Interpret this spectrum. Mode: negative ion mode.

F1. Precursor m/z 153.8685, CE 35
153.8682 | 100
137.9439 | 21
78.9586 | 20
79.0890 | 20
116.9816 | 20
Reads as inorganic or metal-containing ion. Retention 0.8 min.

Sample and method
Source: Vibrio cholerae
Instrument: Thermo Fusion Orbitrap
Strain: N16961 background
Material: bacterial cells
Method: rp neg
Run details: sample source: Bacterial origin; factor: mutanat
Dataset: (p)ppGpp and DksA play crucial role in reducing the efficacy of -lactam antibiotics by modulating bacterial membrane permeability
